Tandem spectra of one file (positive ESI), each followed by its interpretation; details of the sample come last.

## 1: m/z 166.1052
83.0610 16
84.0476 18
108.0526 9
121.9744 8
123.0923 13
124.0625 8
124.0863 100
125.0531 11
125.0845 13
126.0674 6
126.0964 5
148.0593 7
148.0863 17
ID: No confident formula. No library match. RT = 10.4 min

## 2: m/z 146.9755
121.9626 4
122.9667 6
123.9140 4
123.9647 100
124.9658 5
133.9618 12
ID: Likely inorganic or metal-containing ion. RT = 10.4 min

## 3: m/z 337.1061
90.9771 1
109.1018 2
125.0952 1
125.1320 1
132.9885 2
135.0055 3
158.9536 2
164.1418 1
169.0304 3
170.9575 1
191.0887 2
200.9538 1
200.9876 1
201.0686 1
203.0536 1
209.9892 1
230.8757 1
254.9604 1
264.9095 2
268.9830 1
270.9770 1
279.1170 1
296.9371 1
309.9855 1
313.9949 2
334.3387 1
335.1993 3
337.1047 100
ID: Best ion formula, uncertain: C18H18NaO5+. A better scan would help confirm this. RT = 10.5 min

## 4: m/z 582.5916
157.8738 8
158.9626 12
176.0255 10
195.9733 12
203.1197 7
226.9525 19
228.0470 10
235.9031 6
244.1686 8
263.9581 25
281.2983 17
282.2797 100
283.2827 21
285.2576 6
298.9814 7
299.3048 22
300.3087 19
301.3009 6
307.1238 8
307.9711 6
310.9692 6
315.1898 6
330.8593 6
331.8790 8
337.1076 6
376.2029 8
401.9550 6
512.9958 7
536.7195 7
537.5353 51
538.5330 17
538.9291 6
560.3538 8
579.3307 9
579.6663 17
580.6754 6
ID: Tentatively N-[2-(hexadecanoylamino)ethyl]octadecanamide, CCCCCCCCCCCCCCCCCC(=O)NCCNC(=O)CCCCCCCCCCCCCCC or a related isomer (C36H72N2O2, [M+NH4]+). A better scan would help confirm this. RT = 10.4 min.
Possible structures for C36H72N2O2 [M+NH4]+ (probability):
- N-[2-(hexadecanoylamino)ethyl]octadecanamide, CCCCCCCCCCCCCCCCCC(=O)NCCNC(=O)CCCCCCCCCCCCCCC 0.69
- not listed 0.31
Peaks:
- 538.5330 = C33H68N3O2+
- 537.5353 = C34H69N2O2+
- 299.3048 = C18H39N2O+
- 285.2576 = C21H33+
- 282.2797 = C18H36NO+

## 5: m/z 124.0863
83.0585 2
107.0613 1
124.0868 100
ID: The ion is C6H10N3+. A better scan would help confirm this. RT = 10.5 min

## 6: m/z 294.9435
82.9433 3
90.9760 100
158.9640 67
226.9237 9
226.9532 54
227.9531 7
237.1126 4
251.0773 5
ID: Likely inorganic or metal-containing ion. RT = 10.3 min

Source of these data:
Mass spectrometer: impact
Sample: run type: standard; method: C18 reverse phase, ESI positive, Maxis Impact HD
Data set: Malawi Legume Study
Accession: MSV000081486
